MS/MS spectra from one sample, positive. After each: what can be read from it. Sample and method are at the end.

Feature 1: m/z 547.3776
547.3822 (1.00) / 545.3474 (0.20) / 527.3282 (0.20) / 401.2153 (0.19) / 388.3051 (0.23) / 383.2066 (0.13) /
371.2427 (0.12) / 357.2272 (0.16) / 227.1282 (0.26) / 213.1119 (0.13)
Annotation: No confident match or formula. tR 6.0 min.

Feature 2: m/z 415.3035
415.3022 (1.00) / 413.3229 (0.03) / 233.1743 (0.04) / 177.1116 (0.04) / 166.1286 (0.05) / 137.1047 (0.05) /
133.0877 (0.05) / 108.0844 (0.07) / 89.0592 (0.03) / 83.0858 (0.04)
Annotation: Ion formula probably C21H44NaO6+. This ion alone may not settle the call. tR 6.0 min.

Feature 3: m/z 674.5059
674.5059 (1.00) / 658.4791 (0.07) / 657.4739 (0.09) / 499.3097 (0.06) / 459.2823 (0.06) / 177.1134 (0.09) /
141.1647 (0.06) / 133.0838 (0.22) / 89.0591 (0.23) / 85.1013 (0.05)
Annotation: Ion formula probably C33H72NO12+. tR 6.0 min.

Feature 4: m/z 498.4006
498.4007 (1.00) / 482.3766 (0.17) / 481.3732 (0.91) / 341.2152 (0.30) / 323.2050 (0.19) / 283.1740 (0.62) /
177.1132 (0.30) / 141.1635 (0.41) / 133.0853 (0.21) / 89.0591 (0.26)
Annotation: [M+NH4]+ of C25H52O8; a weak lead is CCCCCCCCCCOCC(C)OCCOCCOCCOCCOCCOCCO or something close to it. Likely class: Organooxygen compounds. tR 6.1 min.
Peaks: 498.4007 C25H56NO8+ precursor | 481.3732 C25H53O8+ loss of NH3 | 341.2152 C15H33O8+ loss of C10H23N | 283.1740 C12H27O7+ | 141.1635 C10H21+ | 133.0853 C6H13O3+ | 89.0591 C4H9O2+
Possible structures for C25H52O8 [M+NH4]+ (probability): CCCCCCCCCCOCC(C)OCCOCCOCCOCCOCCOCCO: 0.53 | none of these: 0.47

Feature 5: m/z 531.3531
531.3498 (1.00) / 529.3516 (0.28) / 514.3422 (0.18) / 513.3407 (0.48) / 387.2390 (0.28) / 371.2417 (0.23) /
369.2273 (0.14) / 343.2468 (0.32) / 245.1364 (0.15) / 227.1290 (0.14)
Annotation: Precursor loses H2O to 513.3407. tR 6.1 min.

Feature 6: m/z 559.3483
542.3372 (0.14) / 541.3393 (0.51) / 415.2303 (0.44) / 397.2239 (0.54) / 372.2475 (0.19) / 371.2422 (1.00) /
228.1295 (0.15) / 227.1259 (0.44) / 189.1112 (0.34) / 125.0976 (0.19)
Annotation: Ion formula probably C29H51O10+. This scan alone may not settle the call. tR 6.1 min.

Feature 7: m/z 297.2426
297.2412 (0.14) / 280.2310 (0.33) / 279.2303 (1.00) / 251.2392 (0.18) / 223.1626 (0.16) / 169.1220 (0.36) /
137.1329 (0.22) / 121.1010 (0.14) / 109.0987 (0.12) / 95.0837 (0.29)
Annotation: The ion is C18H33O3+. This scan alone may not settle the call. tR 6.1 min.
Peaks: 297.2412 C18H33O3+ precursor | 279.2303 C18H31O2+ loss of H2O | 169.1220 C10H17O2+ loss of C8H16O | 137.1329 C10H17+ loss of C8H16O3 | 121.1010 C9H13+ loss of C9H20O3

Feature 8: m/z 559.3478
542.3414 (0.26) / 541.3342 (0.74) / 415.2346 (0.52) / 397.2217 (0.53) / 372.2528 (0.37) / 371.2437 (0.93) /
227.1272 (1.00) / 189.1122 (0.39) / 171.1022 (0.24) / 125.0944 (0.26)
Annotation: Ion formula probably C29H51O10+. tR 6.2 min.
Peaks: 542.3414 C29H50O9+• | 541.3342 C29H49O9+ loss of H2O | 397.2217 C21H33O7+ loss of C8H18O3 | 227.1272 C12H19O4+ | 189.1122 C9H17O4+

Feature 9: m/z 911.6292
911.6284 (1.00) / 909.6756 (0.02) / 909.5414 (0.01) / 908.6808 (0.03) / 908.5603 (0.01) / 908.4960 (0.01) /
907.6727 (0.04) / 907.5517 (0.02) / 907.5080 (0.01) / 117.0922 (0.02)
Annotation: Ion formula probably C45H92NaO16+. This ion alone may not settle the call. tR 6.2 min.

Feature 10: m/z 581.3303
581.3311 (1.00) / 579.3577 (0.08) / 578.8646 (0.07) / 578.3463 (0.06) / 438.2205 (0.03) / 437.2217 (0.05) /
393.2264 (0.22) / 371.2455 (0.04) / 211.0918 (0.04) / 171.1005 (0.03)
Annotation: The ion is C29H50NaO10+. This scan alone may not settle the call. tR 6.2 min.

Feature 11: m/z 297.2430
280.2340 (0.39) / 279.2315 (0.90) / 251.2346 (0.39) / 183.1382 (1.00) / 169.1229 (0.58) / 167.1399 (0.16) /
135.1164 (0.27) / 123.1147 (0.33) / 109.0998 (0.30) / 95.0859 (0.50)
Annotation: The ion is C18H33O3+. tR 6.2 min.

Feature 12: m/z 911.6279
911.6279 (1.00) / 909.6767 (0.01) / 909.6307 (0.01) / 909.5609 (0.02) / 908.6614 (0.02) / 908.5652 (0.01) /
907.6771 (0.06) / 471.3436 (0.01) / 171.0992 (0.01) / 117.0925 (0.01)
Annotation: Ion formula probably C45H92NaO16+. This ion alone may not settle the call. tR 6.2 min.

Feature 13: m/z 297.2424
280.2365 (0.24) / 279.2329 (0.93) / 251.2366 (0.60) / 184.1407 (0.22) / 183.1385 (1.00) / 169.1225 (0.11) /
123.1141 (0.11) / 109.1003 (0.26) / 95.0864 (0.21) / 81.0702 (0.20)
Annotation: The ion is C18H33O3+. This scan alone may not settle the call. tR 6.2 min.

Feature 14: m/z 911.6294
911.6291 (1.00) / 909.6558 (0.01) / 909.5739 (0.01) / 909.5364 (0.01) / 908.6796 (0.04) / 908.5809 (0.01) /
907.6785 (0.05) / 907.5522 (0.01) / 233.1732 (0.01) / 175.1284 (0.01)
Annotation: The ion is C45H92NaO16+. This ion alone may not settle the call. tR 6.2 min.

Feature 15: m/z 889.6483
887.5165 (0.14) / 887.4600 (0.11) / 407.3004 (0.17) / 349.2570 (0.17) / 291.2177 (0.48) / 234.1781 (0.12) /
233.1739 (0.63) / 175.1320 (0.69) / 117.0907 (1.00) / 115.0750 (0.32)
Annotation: Tentatively CC(O)COC(C)COC(C)COC(C)COC(C)COC(C)COC(C)COC(C)COC(C)COC(C)COC(C)COC(C)COC(C)COC(C)COC(C)CO (C45H92O16, [M+H]+). Likely class: Organooxygen compounds. tR 6.2 min.
Peaks: 407.3004 C21H43O7+ | 349.2570 C18H37O6+ | 233.1739 C12H25O4+ | 175.1320 C9H19O3+ | 117.0907 C6H13O2+ | 115.0750 C6H11O2+
Possible structures for C45H92O16 [M+H]+ (probability): CC(O)COC(C)COC(C)COC(C)COC(C)COC(C)COC(C)COC(C)COC(C)COC(C)COC(C)COC(C)COC(C)COC(C)COC(C)CO: 0.65 | none of these: 0.35
